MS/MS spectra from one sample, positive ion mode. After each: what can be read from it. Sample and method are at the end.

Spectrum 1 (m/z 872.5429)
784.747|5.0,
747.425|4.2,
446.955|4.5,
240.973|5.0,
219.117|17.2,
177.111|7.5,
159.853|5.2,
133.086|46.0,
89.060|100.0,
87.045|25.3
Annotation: [M+NH4]+ of C38H78O20, probably OCCOCCOCCOCCOCCOCCOCCOCCOCCOCCOCCOCCOCCOCCOCCOCCOCCOCCOCCO. Class: Organooxygen compounds. (p = 0.72). RT 280 s.
Peak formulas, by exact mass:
  m/z 219.117 C17H15+
  m/z 133.086 C6H13O3+ from *CCOCCOCCO
  m/z 89.060 C4H9O2+ from *CCOCCO
  m/z 87.045 C4H7O2+
Possible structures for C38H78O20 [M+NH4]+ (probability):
  OCCOCCOCCOCCOCCOCCOCCOCCOCCOCCOCCOCCOCCOCCOCCOCCOCCOCCOCCO 72%
  not listed 28%

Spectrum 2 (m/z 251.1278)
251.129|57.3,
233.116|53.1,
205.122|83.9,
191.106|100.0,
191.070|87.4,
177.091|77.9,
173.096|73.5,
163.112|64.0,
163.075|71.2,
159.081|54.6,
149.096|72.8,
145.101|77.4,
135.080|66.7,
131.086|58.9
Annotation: C14H19O4+; most likely C14H18O4 as [M+H]+. No structure assigned. (p = 0.87). RT 282 s.
Peak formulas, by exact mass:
  m/z 251.129 precursor
  m/z 205.122 C13H17O2+ loss of CH2O2
  m/z 191.106 C12H15O2+ loss of C2H4O2
  m/z 191.070 C11H11O3+ loss of C3H8O
  m/z 177.091 C11H13O2+ loss of C3H6O2
  m/z 173.096 C12H13O+ loss of C2H6O3
  m/z 163.112 C11H15O+ loss of C3H4O3
  m/z 163.075 C10H11O2+ loss of C4H8O2
  m/z 159.081 C11H11O+ loss of C3H8O3
  m/z 149.096 C10H13O+ loss of C4H6O3
  m/z 145.101 C11H13+ loss of C3H6O4
  m/z 135.080 C9H11O+ loss of C5H8O3
  m/z 131.086 C10H11+ loss of C4H8O4

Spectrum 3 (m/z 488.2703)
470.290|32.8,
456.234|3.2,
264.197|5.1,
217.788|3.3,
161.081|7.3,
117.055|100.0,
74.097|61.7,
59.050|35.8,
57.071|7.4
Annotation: Tentative composition C20H42NO12+. (p = 0.72). RT 282 s.
Peak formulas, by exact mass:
  m/z 264.197 C16H26NO2+
  m/z 161.081 C7H13O4+
  m/z 117.055 C5H9O3+
  m/z 59.050 C3H7O+
  m/z 57.071 C4H9+

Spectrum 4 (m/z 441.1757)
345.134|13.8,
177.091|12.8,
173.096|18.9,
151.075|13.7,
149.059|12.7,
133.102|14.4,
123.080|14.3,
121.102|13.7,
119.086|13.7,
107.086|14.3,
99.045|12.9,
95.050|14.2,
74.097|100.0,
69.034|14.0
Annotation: Tentative composition C21H29O10+. (p = 0.74). RT 283 s.
Peak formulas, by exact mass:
  m/z 345.134 C19H21O6+ loss of C2H8O4
  m/z 177.091 C11H13O2+
  m/z 173.096 C12H13O+
  m/z 151.075 C9H11O2+
  m/z 149.059 C9H9O2+
  m/z 133.102 C10H13+
  m/z 123.080 C8H11O+
  m/z 121.102 C9H13+
  m/z 119.086 C9H11+
  m/z 107.086 C8H11+
  m/z 99.045 C5H7O2+
  m/z 95.050 C6H7O+
  m/z 69.034 C4H5O+

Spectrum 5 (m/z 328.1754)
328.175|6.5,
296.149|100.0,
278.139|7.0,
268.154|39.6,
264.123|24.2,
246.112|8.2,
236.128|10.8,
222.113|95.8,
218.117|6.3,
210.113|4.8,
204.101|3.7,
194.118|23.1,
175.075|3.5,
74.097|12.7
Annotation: C16H26NO6+; most likely C16H25NO6 as [M+H]+. No structure assigned. (p = 0.87). RT 283 s.
Peak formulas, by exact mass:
  m/z 328.175 precursor
  m/z 296.149 C15H22NO5+ loss of CH4O
  m/z 278.139 C15H20NO4+ loss of CH6O2
  m/z 268.154 C14H22NO4+ loss of C2H4O2
  m/z 264.123 C14H18NO4+ loss of C2H8O2
  m/z 246.112 C14H16NO3+ loss of C2H10O3
  m/z 236.128 C13H18NO3+ loss of C3H8O3
  m/z 222.113 C12H16NO3+ loss of C4H10O3
  m/z 218.117 C13H16NO2+ loss of C3H10O4
  m/z 210.113 C11H16NO3+ loss of C5H10O3
  m/z 194.118 C11H16NO2+ loss of C5H10O4
  m/z 74.097 C4H12N+

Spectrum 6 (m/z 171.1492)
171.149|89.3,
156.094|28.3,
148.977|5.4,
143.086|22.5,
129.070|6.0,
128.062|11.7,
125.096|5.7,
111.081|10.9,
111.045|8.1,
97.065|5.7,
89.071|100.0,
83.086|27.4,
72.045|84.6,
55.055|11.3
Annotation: [M+H]+ of C9H18N2O; best candidate, uncertain: 3-Cyclohexyl-1,1-dimethylurea, CN(C)C(=O)NC1CCCCC1. A better scan would help confirm this. (p = 0.52). RT 284 s.
Peak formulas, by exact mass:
  m/z 171.149 precursor
  m/z 125.096 C8H13O+ loss of CH6N2
  m/z 111.081 C7H11O+ loss of C2H8N2
  m/z 97.065 C6H9O+ loss of C3H10N2
  m/z 89.071 C3H9N2O+ loss of C6H10
  m/z 83.086 C6H11+ loss of C3H8N2O
  m/z 72.045 C3H6NO+ loss of C6H13N
  m/z 55.055 C4H7+ loss of C5H12N2O
Possible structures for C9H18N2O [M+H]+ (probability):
  3-Cyclohexyl-1,1-dimethylurea, CN(C)C(=O)NC1CCCCC1 52%
  not listed 48%

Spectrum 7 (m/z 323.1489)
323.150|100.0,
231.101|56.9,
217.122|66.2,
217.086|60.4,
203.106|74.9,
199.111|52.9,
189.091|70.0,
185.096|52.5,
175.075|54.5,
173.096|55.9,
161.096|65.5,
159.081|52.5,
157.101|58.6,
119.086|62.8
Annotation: C17H23O6+; most likely C17H22O6 as [M+H]+. No structure assigned. (p = 0.87). RT 285 s.
Peak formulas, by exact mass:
  m/z 323.150 precursor
  m/z 217.122 C14H17O2+ loss of C3H6O4
  m/z 217.086 C13H13O3+ loss of C4H10O3
  m/z 203.106 C13H15O2+ loss of C4H8O4
  m/z 199.111 C14H15O+ loss of C3H8O5
  m/z 185.096 C13H13O+ loss of C4H10O5
  m/z 175.075 C11H11O2+ loss of C6H12O4
  m/z 173.096 C12H13O+ loss of C5H10O5
  m/z 161.096 C11H13O+ loss of C6H10O5
  m/z 159.081 C11H11O+ loss of C6H12O5
  m/z 157.101 C12H13+ loss of C5H10O6
  m/z 119.086 C9H11+

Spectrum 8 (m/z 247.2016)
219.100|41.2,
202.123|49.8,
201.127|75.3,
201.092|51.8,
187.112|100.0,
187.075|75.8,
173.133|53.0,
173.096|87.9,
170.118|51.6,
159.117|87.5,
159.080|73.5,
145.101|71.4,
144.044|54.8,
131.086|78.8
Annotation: No confident formula. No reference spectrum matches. RT 289 s.

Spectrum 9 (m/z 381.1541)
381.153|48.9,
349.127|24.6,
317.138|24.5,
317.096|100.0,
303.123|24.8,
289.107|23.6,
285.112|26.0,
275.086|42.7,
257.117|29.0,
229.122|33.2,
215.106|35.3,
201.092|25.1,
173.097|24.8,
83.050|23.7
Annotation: C19H25O8+; most likely C19H24O8 as [M+H]+. No structure assigned. (p = 0.77). RT 289 s.
Peak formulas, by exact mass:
  m/z 381.153 precursor
  m/z 317.138 C18H21O5+ loss of CH2O2 + H2O
  m/z 303.123 C17H19O5+ loss of C2H6O3
  m/z 289.107 C16H17O5+ loss of C3H8O3
  m/z 257.117 C16H17O3+ loss of C3H8O5
  m/z 229.122 C15H17O2+ loss of C4H8O6
  m/z 201.092 C13H13O2+ loss of C6H12O6
  m/z 173.097 C12H13O+
  m/z 83.050 C5H7O+
Possible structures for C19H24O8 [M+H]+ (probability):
  8-Oxodiacetoxyscirpenol, CC(=O)OCC12CC(=O)C(C)=CC1OC1C(O)C(OC(C)=O)C2(C)C12CO2 20%
  3,15-Diacetyldeoxynivalenol, CC(=O)OCC12C(C=C(C)C(=O)C1O)OC1C(OC(C)=O)CC2(C)C12CO2 14%
  not listed 66%

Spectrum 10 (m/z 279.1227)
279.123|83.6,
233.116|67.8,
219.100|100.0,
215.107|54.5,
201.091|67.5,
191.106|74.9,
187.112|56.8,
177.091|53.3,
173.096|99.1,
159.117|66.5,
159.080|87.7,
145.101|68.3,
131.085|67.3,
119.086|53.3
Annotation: Ion formula C15H19O5+; adduct and structure open. (p = 1.00). RT 291 s.
Peak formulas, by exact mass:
  m/z 279.123 precursor
  m/z 215.107 C14H15O2+ loss of CH2O2 + H2O
  m/z 201.091 C13H13O2+ loss of C2H6O3
  m/z 187.112 C13H15O+ loss of C2H4O4
  m/z 177.091 C11H13O2+ loss of C4H6O3
  m/z 173.096 C12H13O+ loss of C3H6O4
  m/z 159.117 C12H15+ loss of C3H4O5
  m/z 159.080 C11H11O+ loss of C4H8O4
  m/z 145.101 C11H13+ loss of C4H6O5
  m/z 131.085 C10H11+ loss of C5H8O5
  m/z 119.086 C9H11+ loss of C6H8O5

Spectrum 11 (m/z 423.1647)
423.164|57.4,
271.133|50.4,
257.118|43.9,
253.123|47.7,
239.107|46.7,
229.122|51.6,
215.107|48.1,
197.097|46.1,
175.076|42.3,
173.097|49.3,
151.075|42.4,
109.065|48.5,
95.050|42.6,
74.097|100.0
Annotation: Tentative composition C21H27O9+. (p = 0.83). RT 292 s.
Peak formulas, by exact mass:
  m/z 423.164 precursor
  m/z 271.133 C17H19O3+ loss of C4H8O6
  m/z 257.118 C16H17O3+ loss of C5H10O6
  m/z 253.123 C17H17O2+ loss of C4H10O7
  m/z 239.107 C16H15O2+ loss of C5H12O7
  m/z 229.122 C15H17O2+ loss of C6H10O7
  m/z 215.107 C14H15O2+
  m/z 197.097 C14H13O+
  m/z 175.076 C11H11O2+
  m/z 173.097 C12H13O+
  m/z 151.075 C9H11O2+
  m/z 109.065 C7H9O+
  m/z 95.050 C6H7O+

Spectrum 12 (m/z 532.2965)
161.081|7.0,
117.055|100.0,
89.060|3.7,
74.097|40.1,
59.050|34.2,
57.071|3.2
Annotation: Tentative composition C22H46NO13+. Class: Carboxylic acids and derivatives. (p = 0.76). RT 293 s.
Peak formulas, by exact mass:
  m/z 161.081 C7H13O4+
  m/z 117.055 C5H9O3+
  m/z 59.050 C3H7O+

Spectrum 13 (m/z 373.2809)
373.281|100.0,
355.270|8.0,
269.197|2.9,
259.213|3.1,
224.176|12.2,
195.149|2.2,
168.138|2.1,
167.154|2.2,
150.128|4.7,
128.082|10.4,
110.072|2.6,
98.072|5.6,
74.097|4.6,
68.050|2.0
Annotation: C18H37N4O4+; most likely C18H36N4O4 as [M+H]+. No structure assigned. (p = 0.76). RT 294 s.
Peak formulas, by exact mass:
  m/z 373.281 precursor
  m/z 269.197 C13H25N4O2+ loss of C5H12O2
  m/z 224.176 C12H22N3O+ loss of C6H15NO3
  m/z 168.138 C10H18NO+
  m/z 167.154 C10H19N2+
  m/z 150.128 C10H16N+
  m/z 128.082 C5H10N3O+
  m/z 110.072 C5H8N3+
  m/z 98.072 C4H8N3+
  m/z 74.097 C4H12N+
  m/z 68.050 C4H6N+

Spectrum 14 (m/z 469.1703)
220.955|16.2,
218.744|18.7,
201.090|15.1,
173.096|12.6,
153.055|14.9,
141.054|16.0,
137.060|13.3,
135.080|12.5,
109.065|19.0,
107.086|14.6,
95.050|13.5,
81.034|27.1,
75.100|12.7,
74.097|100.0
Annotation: Tentative composition C22H29O11+. (p = 0.62). RT 294 s.
Peak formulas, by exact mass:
  m/z 173.096 C12H13O+
  m/z 153.055 C8H9O3+
  m/z 141.054 C7H9O3+
  m/z 137.060 C8H9O2+
  m/z 135.080 C9H11O+
  m/z 109.065 C7H9O+
  m/z 107.086 C8H11+
  m/z 95.050 C6H7O+
  m/z 81.034 C5H5O+

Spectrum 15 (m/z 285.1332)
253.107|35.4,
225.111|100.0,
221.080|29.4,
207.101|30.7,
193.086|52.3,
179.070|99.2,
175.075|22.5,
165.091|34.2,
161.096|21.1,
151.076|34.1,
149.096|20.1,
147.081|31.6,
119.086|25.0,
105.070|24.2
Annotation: C14H21O6+; most likely C14H20O6 as [M+H]+. No structure assigned. (p = 0.95). RT 299 s.
Peak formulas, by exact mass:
  m/z 253.107 C13H17O5+ loss of CH4O
  m/z 193.086 C11H13O3+ loss of C3H8O3
  m/z 179.070 C10H11O3+ loss of C4H10O3
  m/z 175.075 C11H11O2+ loss of C3H10O4
  m/z 165.091 C10H13O2+ loss of C4H8O4
  m/z 161.096 C11H13O+ loss of C3H8O5
  m/z 151.076 C9H11O2+ loss of C5H10O4
  m/z 149.096 C10H13O+ loss of C4H8O5
  m/z 147.081 C10H11O+ loss of C4H10O5
  m/z 119.086 C9H11+ loss of C5H10O6
  m/z 105.070 C8H9+ loss of C6H12O6

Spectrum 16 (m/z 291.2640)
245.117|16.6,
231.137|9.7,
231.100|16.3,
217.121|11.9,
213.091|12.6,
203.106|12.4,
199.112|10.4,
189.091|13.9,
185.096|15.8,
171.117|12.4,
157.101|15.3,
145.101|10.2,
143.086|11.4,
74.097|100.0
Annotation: Low-mass fragments fit 74.097 C4H12N+. No confident formula. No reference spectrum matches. RT 301 s.

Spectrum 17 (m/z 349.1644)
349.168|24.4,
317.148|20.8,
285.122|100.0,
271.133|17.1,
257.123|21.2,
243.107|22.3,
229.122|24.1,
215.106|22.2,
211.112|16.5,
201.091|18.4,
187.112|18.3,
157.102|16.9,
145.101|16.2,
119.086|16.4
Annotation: C19H25O6+; most likely C19H24O6 as [M+H]+. No structure assigned. (p = 0.72). RT 301 s.
Peak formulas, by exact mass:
  m/z 349.168 precursor
  m/z 271.133 C17H19O3+ loss of C2H6O3
  m/z 211.112 C15H15O+ loss of C4H10O5
  m/z 201.091 C13H13O2+ loss of C6H12O4
  m/z 187.112 C13H15O+ loss of C6H10O5
  m/z 157.102 C12H13+ loss of C7H12O6
  m/z 145.101 C11H13+
  m/z 119.086 C9H11+
Possible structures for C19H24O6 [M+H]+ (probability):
  tagitinin C, C=C1C(=O)OC2C=C(C)C(=O)C=CC(C)(O)CC(OC(=O)C(C)C)C12 14%
  not listed 86%

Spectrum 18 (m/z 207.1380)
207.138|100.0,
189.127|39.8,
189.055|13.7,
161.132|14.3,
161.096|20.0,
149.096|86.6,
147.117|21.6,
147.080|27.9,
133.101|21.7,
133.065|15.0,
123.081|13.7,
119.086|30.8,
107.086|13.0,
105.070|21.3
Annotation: C13H19O2+; most likely C13H18O2 as [M+H]+. No structure assigned. (p = 0.78). RT 301 s.
Peak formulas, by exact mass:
  m/z 207.138 precursor
  m/z 189.127 C13H17O+ loss of H2O
  m/z 161.132 C12H17+ loss of CH2O2
  m/z 161.096 C11H13O+ loss of C2H6O
  m/z 149.096 C10H13O+ loss of C3H6O
  m/z 147.117 C11H15+ loss of C2H4O2
  m/z 147.080 C10H11O+ loss of C3H8O
  m/z 133.101 C10H13+ loss of C3H6O2
  m/z 133.065 C9H9O+ loss of C4H10O
  m/z 123.081 C8H11O+ loss of C5H8O
  m/z 119.086 C9H11+ loss of C4H8O2
  m/z 107.086 C8H11+ loss of C5H8O2
  m/z 105.070 C8H9+ loss of C5H10O2
Possible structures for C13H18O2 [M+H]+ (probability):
  4-Oxo-b-ionone, CC(=O)C=CC1=C(C)C(=O)CCC1(C)C 7%
  CC1=CCC2(O1)C(C)=CC(=O)CC2(C)C 6%
  3,5,5-trimethyl-4-[(E)-3-oxobut-1-enyl]cyclohex-3-en-1-one, CC(=O)C=CC1=C(C)CC(=O)CC1(C)C 5%
  not listed 82%

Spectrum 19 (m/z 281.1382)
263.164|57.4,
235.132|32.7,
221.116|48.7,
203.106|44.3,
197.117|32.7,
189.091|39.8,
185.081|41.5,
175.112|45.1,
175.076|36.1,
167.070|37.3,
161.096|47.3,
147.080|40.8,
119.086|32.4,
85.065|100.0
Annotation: C15H21O5+; most likely C15H20O5 as [M+H]+. No structure assigned. (p = 0.84). RT 303 s.
Peak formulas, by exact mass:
  m/z 203.106 C13H15O2+ loss of C2H6O3
  m/z 189.091 C12H13O2+ loss of C3H8O3
  m/z 185.081 C9H13O4+ loss of C6H8O
  m/z 175.112 C12H15O+ loss of C3H6O4
  m/z 175.076 C11H11O2+ loss of C4H10O3
  m/z 167.070 C9H11O3+ loss of C6H10O2
  m/z 161.096 C11H13O+ loss of C4H8O4
  m/z 147.080 C10H11O+ loss of C5H10O4
  m/z 119.086 C9H11+ loss of C6H10O5
  m/z 85.065 C5H9O+ loss of C10H12O4

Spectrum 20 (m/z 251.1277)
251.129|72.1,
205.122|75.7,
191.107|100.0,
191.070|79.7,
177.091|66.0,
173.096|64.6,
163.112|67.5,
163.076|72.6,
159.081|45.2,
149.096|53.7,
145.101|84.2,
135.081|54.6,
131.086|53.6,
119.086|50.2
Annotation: C14H19O4+; most likely C14H18O4 as [M+H]+. No structure assigned. (p = 0.85). RT 304 s.
Peak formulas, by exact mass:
  m/z 251.129 precursor
  m/z 205.122 C13H17O2+ loss of CH2O2
  m/z 191.107 C12H15O2+ loss of C2H4O2
  m/z 191.070 C11H11O3+ loss of C3H8O
  m/z 177.091 C11H13O2+ loss of C3H6O2
  m/z 173.096 C12H13O+ loss of C2H6O3
  m/z 163.112 C11H15O+ loss of C3H4O3
  m/z 163.076 C10H11O2+ loss of C4H8O2
  m/z 159.081 C11H11O+ loss of C3H8O3
  m/z 149.096 C10H13O+ loss of C4H6O3
  m/z 145.101 C11H13+ loss of C3H6O4
  m/z 135.081 C9H11O+ loss of C5H8O3
  m/z 131.086 C10H11+ loss of C4H8O4
  m/z 119.086 C9H11+ loss of C5H8O4

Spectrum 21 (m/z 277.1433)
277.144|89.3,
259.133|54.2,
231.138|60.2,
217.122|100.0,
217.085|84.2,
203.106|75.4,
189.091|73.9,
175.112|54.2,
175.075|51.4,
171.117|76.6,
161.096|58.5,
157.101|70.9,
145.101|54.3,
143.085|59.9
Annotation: Ion formula C16H21O4+; adduct and structure open. (p = 1.00). RT 304 s.
Peak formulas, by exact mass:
  m/z 277.144 precursor
  m/z 259.133 C16H19O3+ loss of H2O
  m/z 231.138 C15H19O2+ loss of CH2O2
  m/z 203.106 C13H15O2+ loss of C3H6O2
  m/z 189.091 C12H13O2+ loss of C4H8O2
  m/z 175.112 C12H15O+ loss of C4H6O3
  m/z 175.075 C11H11O2+ loss of C5H10O2
  m/z 171.117 C13H15+ loss of C3H6O4
  m/z 161.096 C11H13O+ loss of C5H8O3
  m/z 157.101 C12H13+ loss of C4H8O4
  m/z 145.101 C11H13+ loss of C5H8O4
  m/z 143.085 C11H11+ loss of C5H10O4

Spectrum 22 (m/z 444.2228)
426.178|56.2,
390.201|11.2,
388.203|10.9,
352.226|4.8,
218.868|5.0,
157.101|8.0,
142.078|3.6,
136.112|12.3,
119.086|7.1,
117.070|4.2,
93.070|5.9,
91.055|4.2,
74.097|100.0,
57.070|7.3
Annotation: Low-mass fragments fit 157.101 C12H13+, 119.086 C9H11+, 93.070 C7H9+, 74.097 C4H12N+, 57.070 C4H9+. No confident formula. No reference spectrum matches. RT 305 s.

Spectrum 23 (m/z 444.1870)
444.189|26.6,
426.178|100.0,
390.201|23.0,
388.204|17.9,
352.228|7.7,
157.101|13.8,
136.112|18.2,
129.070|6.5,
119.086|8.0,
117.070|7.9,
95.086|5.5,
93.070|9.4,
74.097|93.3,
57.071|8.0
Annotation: Neutral losses: H2O to 426.178. Candidate ion formulas, none certain: C20H30NO10+, score 0.86; C24H31ClN3OS+, score 0.11. If C20H30NO10+: fragments: 426.178 C20H28NO9+, 157.101 C12H13+, 136.112 C9H14N+, 129.070 C10H9+, 119.086 C9H11+, 117.070 C9H9+, 95.086 C7H11+, 93.070 C7H9+, 74.097 C4H12N+, 57.071 C4H9+. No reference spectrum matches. RT 306 s.

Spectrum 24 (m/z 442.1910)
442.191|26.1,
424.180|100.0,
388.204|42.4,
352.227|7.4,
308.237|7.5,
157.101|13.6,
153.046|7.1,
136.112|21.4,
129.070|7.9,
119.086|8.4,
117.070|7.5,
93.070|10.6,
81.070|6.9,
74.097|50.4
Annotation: Low-mass fragments fit 157.101 C12H13+, 136.112 C9H14N+, 129.070 C10H9+, 119.086 C9H11+, 117.070 C9H9+, 93.070 C7H9+, 81.070 C6H9+, 74.097 C4H12N+. No confident formula. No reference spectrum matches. RT 307 s.

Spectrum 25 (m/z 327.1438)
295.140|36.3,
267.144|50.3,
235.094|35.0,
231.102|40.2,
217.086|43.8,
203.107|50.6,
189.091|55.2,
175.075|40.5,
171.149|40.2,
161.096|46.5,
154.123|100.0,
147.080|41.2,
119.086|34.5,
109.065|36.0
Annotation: Tentative composition C16H23O7+. (p = 0.84). RT 308 s.
Peak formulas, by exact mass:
  m/z 231.102 C14H15O3+ loss of C2H8O4
  m/z 217.086 C13H13O3+ loss of C3H10O4
  m/z 203.107 C13H15O2+ loss of C3H8O5
  m/z 189.091 C12H13O2+ loss of C4H10O5
  m/z 175.075 C11H11O2+ loss of C5H12O5
  m/z 161.096 C11H13O+ loss of C5H10O6
  m/z 147.080 C10H11O+ loss of C6H12O6
  m/z 119.086 C9H11+
  m/z 109.065 C7H9O+

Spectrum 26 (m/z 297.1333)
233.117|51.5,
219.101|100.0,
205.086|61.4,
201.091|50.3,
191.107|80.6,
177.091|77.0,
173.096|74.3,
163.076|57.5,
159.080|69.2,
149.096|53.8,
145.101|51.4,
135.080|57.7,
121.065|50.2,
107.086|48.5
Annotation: C15H21O6+; most likely C15H20O6 as [M+H]+. No structure assigned. (p = 0.94). RT 311 s.
Peak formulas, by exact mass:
  m/z 205.086 C12H13O3+ loss of C3H8O3
  m/z 201.091 C13H13O2+ loss of C2H8O4
  m/z 191.107 C12H15O2+ loss of C3H6O4
  m/z 177.091 C11H13O2+ loss of C4H8O4
  m/z 173.096 C12H13O+ loss of C3H8O5
  m/z 163.076 C10H11O2+ loss of C5H10O4
  m/z 159.080 C11H11O+ loss of C4H10O5
  m/z 149.096 C10H13O+ loss of C5H8O5
  m/z 145.101 C11H13+ loss of C4H8O6
  m/z 135.080 C9H11O+ loss of C6H10O5
  m/z 121.065 C8H9O+ loss of C7H12O5
  m/z 107.086 C8H11+ loss of C7H10O6

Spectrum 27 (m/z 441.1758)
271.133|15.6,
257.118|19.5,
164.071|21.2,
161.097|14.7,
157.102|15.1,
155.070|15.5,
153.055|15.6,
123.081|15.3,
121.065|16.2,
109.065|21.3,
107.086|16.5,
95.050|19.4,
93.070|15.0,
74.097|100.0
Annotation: Tentative composition C21H29O10+. (p = 0.60). RT 311 s.
Peak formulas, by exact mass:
  m/z 257.118 C16H17O3+ loss of C5H12O7
  m/z 161.097 C11H13O+
  m/z 157.102 C12H13+
  m/z 155.070 C8H11O3+
  m/z 153.055 C8H9O3+
  m/z 123.081 C8H11O+
  m/z 121.065 C8H9O+
  m/z 109.065 C7H9O+
  m/z 107.086 C8H11+
  m/z 95.050 C6H7O+
  m/z 93.070 C7H9+

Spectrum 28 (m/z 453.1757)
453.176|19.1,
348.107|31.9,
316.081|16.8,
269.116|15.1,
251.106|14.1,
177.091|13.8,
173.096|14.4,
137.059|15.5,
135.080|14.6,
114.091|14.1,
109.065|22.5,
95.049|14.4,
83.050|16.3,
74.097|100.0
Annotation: Tentative composition C22H29O10+. (p = 0.80). RT 311 s.
Peak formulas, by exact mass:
  m/z 453.176 precursor
  m/z 348.107 C14H20O10+•
  m/z 177.091 C11H13O2+
  m/z 173.096 C12H13O+
  m/z 137.059 C8H9O2+
  m/z 135.080 C9H11O+
  m/z 109.065 C7H9O+
  m/z 95.049 C6H7O+
  m/z 83.050 C5H7O+

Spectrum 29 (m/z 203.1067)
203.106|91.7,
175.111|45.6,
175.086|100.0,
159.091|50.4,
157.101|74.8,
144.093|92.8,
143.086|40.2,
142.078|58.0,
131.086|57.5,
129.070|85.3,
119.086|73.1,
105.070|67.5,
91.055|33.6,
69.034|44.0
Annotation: Neutral losses: CH2O2 to 157.101, C2H4O2 to 143.086. Low-mass fragments fit 157.101 C12H13+, 143.086 C11H11+, 131.086 C10H11+, 129.070 C10H9+, 119.086 C9H11+, 105.070 C8H9+, 91.055 C7H7+, 69.034 C4H5O+. Commonly read as 91.055 (benzyl or tropylium), though other structures fit. No confident formula. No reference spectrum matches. RT 312 s.

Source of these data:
Source given for the study: environmental samples
Mass spectrometer: Q Exactive HF
Preparation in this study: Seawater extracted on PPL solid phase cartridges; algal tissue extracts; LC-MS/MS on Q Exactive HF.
Study design: Non-targeted LC-MS/MS of dissolved organic matter from kelp forest seawater (solid phase extracts) and of algal extracts from two sites. Water was sampled at benthos and mid-water positions along a series of numbered positions.
Material: seawater dissolved organic matter
Water position: Benthos
Extract: PPL solid phase extraction
Setting: kelp forest site 1
Title: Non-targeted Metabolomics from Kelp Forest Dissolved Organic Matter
